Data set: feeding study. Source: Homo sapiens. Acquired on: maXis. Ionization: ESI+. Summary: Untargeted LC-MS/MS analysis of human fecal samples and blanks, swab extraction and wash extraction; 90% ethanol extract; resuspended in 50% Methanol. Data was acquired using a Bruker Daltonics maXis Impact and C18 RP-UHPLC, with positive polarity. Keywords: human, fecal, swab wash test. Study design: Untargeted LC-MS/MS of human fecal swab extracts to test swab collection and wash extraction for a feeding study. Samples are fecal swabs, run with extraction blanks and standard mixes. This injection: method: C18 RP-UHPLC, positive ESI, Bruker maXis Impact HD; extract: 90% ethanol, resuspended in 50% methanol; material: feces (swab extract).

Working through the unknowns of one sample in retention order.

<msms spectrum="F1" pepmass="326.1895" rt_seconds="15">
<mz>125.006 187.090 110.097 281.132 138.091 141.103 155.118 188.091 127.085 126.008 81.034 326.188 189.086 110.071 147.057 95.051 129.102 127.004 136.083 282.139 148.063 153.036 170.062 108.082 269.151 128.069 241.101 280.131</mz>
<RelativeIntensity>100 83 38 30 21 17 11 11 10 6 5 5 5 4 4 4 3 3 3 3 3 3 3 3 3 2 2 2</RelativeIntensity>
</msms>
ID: Ion C16H28N3O2S+, likely [M+H]+ of C16H27N3O2S; structure open. Confidence 0.71.
Assigned peaks: 326.188 precursor; 281.132 C14H21N2O2S+ loss of C2H7N; 187.090 C8H15N2OS+ loss of C8H13NO; 155.118 C8H15N2O+ loss of C8H13NOS; 141.103 C7H13N2O+ loss of C9H15NOS; 138.091 C8H12NO+ loss of C8H16N2OS; 127.085 C6H11N2O+ loss of C10H17NOS; 125.006 C6H5OS+; 110.097 C7H12N+; 110.071 C5H8N3+; 81.034 C5H5O+

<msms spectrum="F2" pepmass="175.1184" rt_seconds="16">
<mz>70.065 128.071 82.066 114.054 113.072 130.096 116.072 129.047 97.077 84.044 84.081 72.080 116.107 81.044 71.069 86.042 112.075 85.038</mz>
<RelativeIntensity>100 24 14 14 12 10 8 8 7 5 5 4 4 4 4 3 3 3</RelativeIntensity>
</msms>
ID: Likely Arginine, NC(N)=NCCCC(N)C(=O)O (C6H14N4O2, [M+H]+). Class: Carboxylic acids and derivatives. Confidence 0.84.
Chance of each structure for C6H14N4O2 [M+H]+: Arginine, NC(N)=NCCCC(N)C(=O)O: 0.84; 2-amino-5-(hydrazinylmethylideneamino)pentanoic acid, NNC=NCCCC(N)C(=O)O: 0.13; not listed: 0.03
Assigned peaks: 130.096 C5H12N3O+ loss of CH3NO; 114.054 C5H8NO2+ loss of CH7N3; 113.072 C5H9N2O+ loss of CH6N2O; 97.077 C5H9N2+ loss of CH6N2O2; 84.081 C5H10N+ loss of CH5N3O2; 84.044 C4H6NO+ loss of C2H9N3O; 82.066 C5H8N+ loss of CH7N3O2; 72.080 C4H10N+ loss of C2H5N3O2; 70.065 C4H8N+ loss of C2H7N3O2

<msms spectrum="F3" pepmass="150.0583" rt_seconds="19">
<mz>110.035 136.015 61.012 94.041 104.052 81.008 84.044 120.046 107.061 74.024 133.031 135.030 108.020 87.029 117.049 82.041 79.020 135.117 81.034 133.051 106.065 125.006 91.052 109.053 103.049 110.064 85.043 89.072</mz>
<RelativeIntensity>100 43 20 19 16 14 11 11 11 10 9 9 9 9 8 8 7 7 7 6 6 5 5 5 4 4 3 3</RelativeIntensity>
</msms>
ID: Ion formula probably C5H12NO2S+. Much of the strong signal is not assigned to this ion.

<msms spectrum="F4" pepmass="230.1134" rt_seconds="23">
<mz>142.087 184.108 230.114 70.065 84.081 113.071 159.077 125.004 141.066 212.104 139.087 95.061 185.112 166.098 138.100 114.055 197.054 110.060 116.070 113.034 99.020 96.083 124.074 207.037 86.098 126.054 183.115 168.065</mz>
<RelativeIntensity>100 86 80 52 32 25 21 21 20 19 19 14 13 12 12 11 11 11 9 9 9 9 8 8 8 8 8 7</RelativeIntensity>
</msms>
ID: Ion formula probably C9H16N3O4+. Confidence 0.80.
Assigned peaks: 230.114 precursor; 212.104 C9H14N3O3+ loss of H2O; 184.108 C8H14N3O2+ loss of CH2O2; 168.065 C8H10NO3+ loss of CH6N2O; 166.098 C8H12N3O+ loss of CH2O2 + H2O; 159.077 C6H11N2O3+ loss of C3H5NO; 142.087 C7H12NO2+ loss of C2H4N2O2; 141.066 C6H9N2O2+ loss of C3H7NO2; 139.087 C7H11N2O+ loss of C2H5NO3; 126.054 C6H8NO2+ loss of C3H8N2O2; 124.074 C7H10NO+ loss of C2H6N2O3; 116.070 C5H10NO2+ loss of C4H6N2O2; 114.055 C5H8NO2+ loss of C4H8N2O2; 113.071 C5H9N2O+ loss of C4H7NO3; 113.034 C4H5N2O2+ loss of C5H11NO2; 110.060 C6H8NO+ loss of C3H8N2O3; 99.020 C3H3N2O2+ loss of C6H13NO2; 95.061 C5H7N2+ loss of C4H9NO4; 86.098 C5H12N+ loss of C4H4N2O4; 84.081 C5H10N+ loss of C4H6N2O4; 70.065 C4H8N+ loss of C5H8N2O4

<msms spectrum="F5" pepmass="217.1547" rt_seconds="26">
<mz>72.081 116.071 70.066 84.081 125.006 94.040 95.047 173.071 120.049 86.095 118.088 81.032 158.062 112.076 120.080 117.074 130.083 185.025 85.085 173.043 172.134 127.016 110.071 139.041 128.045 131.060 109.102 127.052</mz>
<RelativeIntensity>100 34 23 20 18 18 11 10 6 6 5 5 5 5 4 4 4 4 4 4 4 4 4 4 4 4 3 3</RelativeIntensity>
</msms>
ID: Ion C10H21N2O3+, likely [M+H]+ of C10H20N2O3; structure open. Class: Carboxylic acids and derivatives. Confidence 0.90.
Chance of each structure for C10H20N2O3 [M+H]+: Valylvaline, CC(C)C(N)C(=O)NC(C(=O)O)C(C)C: 0.16; not listed: 0.84
Assigned peaks: 120.080 C8H10N+ loss of C2H11NO3; 116.071 C5H10NO2+ loss of C5H11NO; 112.076 C6H10NO+ loss of C4H11NO2; 86.095 C5H12N+ loss of C5H9NO3; 84.081 C5H10N+ loss of C5H11NO3; 81.032 C5H5O+ loss of C5H16N2O2; 72.081 C4H10N+ loss of C6H11NO3; 70.066 C4H8N+ loss of C6H13NO3

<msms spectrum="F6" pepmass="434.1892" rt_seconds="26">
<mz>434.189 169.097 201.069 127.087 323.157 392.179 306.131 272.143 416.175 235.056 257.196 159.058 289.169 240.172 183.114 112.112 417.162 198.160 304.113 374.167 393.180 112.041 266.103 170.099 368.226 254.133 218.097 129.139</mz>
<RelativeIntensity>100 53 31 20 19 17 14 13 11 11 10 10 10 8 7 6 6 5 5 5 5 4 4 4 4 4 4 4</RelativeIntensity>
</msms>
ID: Ion C17H32N5O4S2+, likely [M+H]+ of C17H31N5O4S2; structure open. This scan alone may not settle the call. Confidence 0.79.
Assigned peaks: 434.189 precursor; 417.162 C17H29N4O4S2+ loss of NH3; 416.175 C17H30N5O3S2+ loss of H2O; 392.179 C15H30N5O3S2+ loss of C2H2O; 374.167 C15H28N5O2S2+ loss of C2H4O2; 368.226 C17H30N5O4+ loss of H2S2; 323.157 C12H27N4O2S2+ loss of C5H5NO2; 306.131 C12H24N3O2S2+ loss of C5H8N2O2; 289.169 C12H25N4O2S+ loss of C5H7NO2S; 272.143 C12H22N3O2S+ loss of C5H10N2O2S; 240.172 C12H22N3O2+ loss of C5H10N2O2S2; 198.160 C10H20N3O+; 183.114 C9H15N2O2+; 169.097 C8H13N2O2+; 159.058 C6H11N2OS+; 129.139 C7H17N2+; 127.087 C6H11N2O+; 112.112 C7H14N+

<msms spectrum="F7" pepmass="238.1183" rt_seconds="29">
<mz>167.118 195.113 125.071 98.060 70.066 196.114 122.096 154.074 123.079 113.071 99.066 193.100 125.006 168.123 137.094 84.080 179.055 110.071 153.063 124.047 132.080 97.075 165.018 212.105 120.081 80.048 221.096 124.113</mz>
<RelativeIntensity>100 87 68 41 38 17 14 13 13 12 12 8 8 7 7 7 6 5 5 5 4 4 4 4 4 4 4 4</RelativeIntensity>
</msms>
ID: Ion formula probably C11H16N3O3+. Confidence 0.68.
Assigned peaks: 195.113 C10H15N2O2+ loss of HNCO; 167.118 C9H15N2O+ loss of C2HNO2; 132.080 C9H10N+ loss of C2H6N2O3; 125.071 C6H9N2O+ loss of C5H7NO2; 122.096 C8H12N+ loss of C3H4N2O3; 120.081 C8H10N+ loss of C3H6N2O3; 113.071 C5H9N2O+ loss of C6H7NO2; 110.071 C5H8N3+ loss of C6H8O3; 98.060 C5H8NO+ loss of C6H8N2O2; 97.075 C5H9N2+ loss of C6H7NO3; 84.080 C5H10N+ loss of C6H6N2O3; 80.048 C5H6N+ loss of C6H10N2O3; 70.066 C4H8N+ loss of C7H8N2O3

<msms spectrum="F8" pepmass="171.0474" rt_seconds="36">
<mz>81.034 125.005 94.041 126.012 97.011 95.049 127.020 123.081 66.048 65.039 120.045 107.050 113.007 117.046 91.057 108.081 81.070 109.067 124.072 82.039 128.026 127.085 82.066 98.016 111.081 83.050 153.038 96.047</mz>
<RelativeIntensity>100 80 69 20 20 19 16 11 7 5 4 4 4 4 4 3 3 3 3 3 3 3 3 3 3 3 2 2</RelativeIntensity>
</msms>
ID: Ion C8H11O2S+, likely [M+H]+ of C8H10O2S; structure open. Confidence 0.76.
Assigned peaks: 127.020 C6H7OS+ loss of C2H4O; 125.005 C6H5OS+ loss of C2H6O; 107.050 C7H7O+ loss of CH4OS; 97.011 C5H5S+ loss of C3H6O2; 95.049 C6H7O+ loss of C2H4OS; 81.034 C5H5O+ loss of C3H6OS; 65.039 C5H5+ loss of C3H6O2S

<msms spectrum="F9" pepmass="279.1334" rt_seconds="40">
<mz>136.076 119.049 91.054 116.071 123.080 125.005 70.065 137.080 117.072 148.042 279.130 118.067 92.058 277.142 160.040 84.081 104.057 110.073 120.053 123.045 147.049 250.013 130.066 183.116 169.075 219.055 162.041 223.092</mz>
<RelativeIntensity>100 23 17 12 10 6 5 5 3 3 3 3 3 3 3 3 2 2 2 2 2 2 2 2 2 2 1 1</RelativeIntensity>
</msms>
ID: [M+H]+ of C14H18N2O4; a weak lead is tyrosyl-proline, NC(Cc1ccc(O)cc1)C(=O)N1CCCC1C(=O)O or something close to it. Class: Carboxylic acids and derivatives. Confidence 0.59.
Chance of each structure for C14H18N2O4 [M+H]+: tyrosyl-proline, NC(Cc1ccc(O)cc1)C(=O)N1CCCC1C(=O)O: 0.59; not listed: 0.41
Assigned peaks: 279.130 precursor; 136.076 C8H10NO+ loss of C6H9NO3; 119.049 C8H7O+ loss of C6H12N2O3; 116.071 C5H10NO2+ loss of C9H9NO2; 91.054 C7H7+ loss of C7H12N2O4; 70.065 C4H8N+

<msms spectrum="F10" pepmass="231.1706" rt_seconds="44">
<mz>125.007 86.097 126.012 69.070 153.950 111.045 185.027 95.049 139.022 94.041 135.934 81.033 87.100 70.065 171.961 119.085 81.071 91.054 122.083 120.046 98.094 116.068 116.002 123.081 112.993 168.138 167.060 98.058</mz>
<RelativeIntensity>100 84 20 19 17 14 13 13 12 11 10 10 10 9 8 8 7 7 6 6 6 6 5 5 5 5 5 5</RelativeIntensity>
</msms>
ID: Ion formula C11H23N2O3+; adduct and structure open. This scan alone may not settle the call. Much of the strong signal is not assigned to this ion.

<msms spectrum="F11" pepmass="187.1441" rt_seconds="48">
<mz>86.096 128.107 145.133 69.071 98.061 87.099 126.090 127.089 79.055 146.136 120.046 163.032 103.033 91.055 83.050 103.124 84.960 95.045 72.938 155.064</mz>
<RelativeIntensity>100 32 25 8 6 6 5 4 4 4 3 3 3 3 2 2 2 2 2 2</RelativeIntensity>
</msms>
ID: Tentatively N-(5-acetamidopentyl)acetamide, CC(=O)NCCCCCNC(C)=O (C9H18N2O2, [M+H]+). Class: Carboxylic acids and derivatives. Confidence 0.51.
Chance of each structure for C9H18N2O2 [M+H]+: N-(5-acetamidopentyl)acetamide, CC(=O)NCCCCCNC(C)=O: 0.51; not listed: 0.49
Assigned peaks: 145.133 C7H17N2O+ loss of C2H2O; 128.107 C7H14NO+ loss of C2H5NO; 126.090 C7H12NO+ loss of C2H7NO; 98.061 C5H8NO+ loss of C4H11NO; 86.096 C5H12N+ loss of C4H7NO2; 69.071 C5H9+ loss of C4H10N2O2

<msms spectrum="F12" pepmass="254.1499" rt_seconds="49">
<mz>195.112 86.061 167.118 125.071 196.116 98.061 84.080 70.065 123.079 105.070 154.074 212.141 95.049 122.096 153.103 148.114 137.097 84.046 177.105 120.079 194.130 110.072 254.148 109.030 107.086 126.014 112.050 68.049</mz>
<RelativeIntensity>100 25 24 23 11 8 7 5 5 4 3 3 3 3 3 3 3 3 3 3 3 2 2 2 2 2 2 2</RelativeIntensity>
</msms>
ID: Ion C12H20N3O3+, likely [M+H]+ of C12H19N3O3; structure open. Class: Carboxylic acids and derivatives. Confidence 0.89.
Chance of each structure for C12H19N3O3 [M+H]+: CC(=O)NCCCC1NC(=O)C2CCCN2C1=O (in silico): 0.22; not listed: 0.78
Assigned peaks: 254.148 precursor; 195.112 C10H15N2O2+ loss of C2H5NO; 167.118 C9H15N2O+ loss of C3H5NO2; 125.071 C6H9N2O+ loss of C6H11NO2; 98.061 C5H8NO+ loss of C7H12N2O2; 86.061 C4H8NO+ loss of C8H12N2O2; 84.080 C5H10N+ loss of C7H10N2O3; 70.065 C4H8N+ loss of C8H12N2O3

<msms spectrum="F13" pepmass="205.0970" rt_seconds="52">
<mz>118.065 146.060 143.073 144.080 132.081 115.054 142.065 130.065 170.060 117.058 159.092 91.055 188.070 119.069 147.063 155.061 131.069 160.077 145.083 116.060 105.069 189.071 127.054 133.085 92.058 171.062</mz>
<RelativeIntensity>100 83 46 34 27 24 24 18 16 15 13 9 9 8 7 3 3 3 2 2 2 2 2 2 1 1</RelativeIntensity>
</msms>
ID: Likely Tryptophan, NC(Cc1c[nH]c2ccccc12)C(=O)O (C11H12N2O2, [M+H]+). Class: Indoles and derivatives. Confidence 0.72.
Chance of each structure for C11H12N2O2 [M+H]+: Tryptophan, NC(Cc1c[nH]c2ccccc12)C(=O)O: 0.72; not listed: 0.28
Assigned peaks: 188.070 C11H10NO2+ loss of NH3; 170.060 C11H8NO+ loss of H2O + NH3; 159.092 C10H11N2+ tryptophan immonium; 146.060 C9H8NO+ loss of C2H5NO; 144.080 C10H10N+ loss of CH3NO2; 142.065 C10H8N+ loss of CH5NO2; 132.081 C9H10N+ loss of C2H3NO2; 130.065 C9H8N+ indolylmethyl (quinolinium); 118.065 C8H8N+ loss of C3H5NO2; 115.054 C9H7+ loss of C2H6N2O2; 91.055 C7H7+ loss of C4H6N2O2

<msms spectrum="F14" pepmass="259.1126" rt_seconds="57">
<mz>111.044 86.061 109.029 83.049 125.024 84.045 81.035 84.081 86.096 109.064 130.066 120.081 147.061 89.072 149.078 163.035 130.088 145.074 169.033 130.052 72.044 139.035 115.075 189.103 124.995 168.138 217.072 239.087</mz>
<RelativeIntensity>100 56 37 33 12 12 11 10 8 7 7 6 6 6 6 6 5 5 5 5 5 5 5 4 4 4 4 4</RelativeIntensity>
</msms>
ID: Ion formula probably C11H19N2O3S+. Confidence 0.60.
Assigned peaks: 189.103 C11H13N2O+ loss of H6O2S; 169.033 C8H9O2S+ loss of C3H10N2O; 168.138 C10H18NO+ loss of CHNO2S; 130.066 C9H8N+ loss of C2H11NO3S; 125.024 C6H5O3+ loss of C5H14N2S; 120.081 C8H10N+ loss of C3H9NO3S; 115.075 C6H11O2+ loss of C5H8N2OS; 111.044 C6H7O2+ loss of C5H12N2OS; 109.064 C7H9O+ loss of C4H10N2O2S; 109.029 C6H5O2+ loss of C5H14N2OS; 89.072 C3H9N2O+ loss of C8H10O2S; 86.096 C5H12N+ loss of C6H7NO3S; 86.061 C4H8NO+ loss of C7H11NO2S; 84.081 C5H10N+ loss of C6H9NO3S; 84.045 C4H6NO+ loss of C7H13NO2S; 83.049 C5H7O+ loss of C6H12N2O2S; 81.035 C5H5O+ loss of C6H14N2O2S; 72.044 C3H6NO+ loss of C8H13NO2S

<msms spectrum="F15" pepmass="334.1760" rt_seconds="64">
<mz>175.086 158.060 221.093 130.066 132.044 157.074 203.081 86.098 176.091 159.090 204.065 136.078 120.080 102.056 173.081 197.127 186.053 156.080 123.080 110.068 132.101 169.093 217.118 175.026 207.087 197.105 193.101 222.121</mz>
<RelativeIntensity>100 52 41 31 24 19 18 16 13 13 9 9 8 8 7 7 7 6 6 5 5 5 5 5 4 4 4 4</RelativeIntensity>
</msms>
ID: Ion C17H24N3O4+, likely [M+H]+ of C17H23N3O4; structure open. Class: Carboxylic acids and derivatives. Confidence 0.78.
Chance of each structure for C17H23N3O4 [M+H]+: CC(C)CC(NC(=O)C(N)CC1C(=O)Nc2ccccc21)C(=O)O: 0.11; CC(C)CC(N)C(=O)NC(CC1C(=O)Nc2ccccc21)C(=O)O (in silico): 0.04; not listed: 0.85
Assigned peaks: 222.121 C11H16N3O2+ loss of C6H8O2; 221.093 C11H13N2O3+ loss of C6H11NO; 217.118 C9H17N2O4+ loss of C8H7N; 204.065 C11H10NO3+ loss of C6H14N2O; 203.081 C11H11N2O2+ loss of C6H13NO2; 197.127 C10H17N2O2+ loss of C7H7NO2; 197.105 C13H13N2+ loss of C4H11NO4; 193.101 C15H13+ loss of C2H11N3O4; 186.053 C11H8NO2+ loss of C6H16N2O2; 175.086 C10H11N2O+ loss of C7H13NO3; 173.081 C8H13O4+ loss of C9H11N3; 159.090 C10H11N2+ loss of C7H13NO4; 158.060 C10H8NO+ loss of C7H16N2O3; 157.074 C10H9N2+ loss of C7H15NO4; 156.080 C11H10N+ loss of C6H14N2O4; 132.101 C6H14NO2+; 132.044 C8H6NO+; 130.066 C9H8N+; 120.080 C8H10N+; 102.056 C4H8NO2+; 86.098 C5H12N+

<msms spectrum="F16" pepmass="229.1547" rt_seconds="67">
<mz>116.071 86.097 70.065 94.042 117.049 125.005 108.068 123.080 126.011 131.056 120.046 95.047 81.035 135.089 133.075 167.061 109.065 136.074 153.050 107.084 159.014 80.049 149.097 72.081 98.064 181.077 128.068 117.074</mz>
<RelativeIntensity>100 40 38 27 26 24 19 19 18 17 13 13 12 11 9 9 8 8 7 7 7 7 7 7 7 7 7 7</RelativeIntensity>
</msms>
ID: Ion C11H21N2O3+, likely [M+H]+ of C11H20N2O3; structure open. Class: Carboxylic acids and derivatives. Confidence 0.71.
Chance of each structure for C11H20N2O3 [M+H]+: H-Ile-Pro-OH, CCC(C)C(N)C(=O)N1CCCC1C(=O)O: 0.08; Leucylproline, CC(C)CC(N)C(=O)N1CCCC1C(=O)O: 0.06; not listed: 0.86
Assigned peaks: 149.097 C10H13O+ loss of CH8N2O2; 136.074 C8H10NO+ loss of C3H11NO2; 133.075 C8H9N2+ loss of C3H12O3; 120.046 C7H6NO+ loss of C4H15NO2; 116.071 C5H10NO2+ loss of C6H11NO; 109.065 C7H9O+ loss of C4H12N2O2; 107.084 C8H11+ loss of C3H10N2O3; 86.097 C5H12N+ loss of C6H9NO3; 81.035 C5H5O+ loss of C6H16N2O2; 80.049 C5H6N+ loss of C6H15NO3; 72.081 C4H10N+ loss of C7H11NO3; 70.065 C4H8N+ loss of C7H13NO3

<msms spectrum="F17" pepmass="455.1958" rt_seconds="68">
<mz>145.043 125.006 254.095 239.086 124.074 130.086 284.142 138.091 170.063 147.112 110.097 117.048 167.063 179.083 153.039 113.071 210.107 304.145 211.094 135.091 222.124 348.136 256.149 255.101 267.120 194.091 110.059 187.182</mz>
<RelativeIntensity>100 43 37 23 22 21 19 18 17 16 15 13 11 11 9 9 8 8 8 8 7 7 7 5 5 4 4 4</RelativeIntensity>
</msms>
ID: Ion formula probably C20H31N4O6S+. Confidence 0.68.
Assigned peaks: 348.136 C17H22N3O3S+ loss of C3H9NO3; 284.142 C13H22N3O2S+ loss of C7H9NO4; 254.095 C11H16N3O2S+; 194.091 C9H12N3O2+; 170.063 C8H12NOS+; 167.063 C8H11N2S+; 147.112 C6H15N2O2+; 145.043 C5H9N2OS+; 138.091 C8H12NO+; 135.091 C8H11N2+; 130.086 C6H12NO2+; 117.048 C4H9N2S+; 113.071 C5H9N2O+; 110.097 C7H12N+; 110.059 C6H8NO+

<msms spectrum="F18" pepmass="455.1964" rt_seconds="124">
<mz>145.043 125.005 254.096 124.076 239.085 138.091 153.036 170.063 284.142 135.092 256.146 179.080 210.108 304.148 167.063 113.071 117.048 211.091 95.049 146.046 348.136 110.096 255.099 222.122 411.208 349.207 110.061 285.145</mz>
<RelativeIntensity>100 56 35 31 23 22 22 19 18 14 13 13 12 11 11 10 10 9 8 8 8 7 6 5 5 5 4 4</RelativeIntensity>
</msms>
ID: Ion formula probably C20H31N4O6S+. Confidence 0.68.
Assigned peaks: 411.208 C19H31N4O4S+ loss of CO2; 348.136 C17H22N3O3S+ loss of C3H9NO3; 284.142 C13H22N3O2S+ loss of C7H9NO4; 254.096 C11H16N3O2S+; 222.122 C11H16N3O2+; 179.080 C9H11N2O2+; 170.063 C8H12NOS+; 167.063 C8H11N2S+; 153.036 C8H9OS+; 145.043 C5H9N2OS+; 138.091 C8H12NO+; 135.092 C8H11N2+; 125.005 C6H5OS+; 124.076 C7H10NO+; 117.048 C4H9N2S+; 113.071 C5H9N2O+; 110.096 C7H12N+; 110.061 C6H8NO+; 95.049 C6H7O+

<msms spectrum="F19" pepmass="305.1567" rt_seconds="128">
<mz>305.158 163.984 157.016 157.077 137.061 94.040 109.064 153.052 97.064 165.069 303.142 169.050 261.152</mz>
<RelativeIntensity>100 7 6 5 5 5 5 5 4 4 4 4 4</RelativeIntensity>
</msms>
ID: Ion formula probably C12H26NaO7+. Another ion of the same compound would help confirm this.
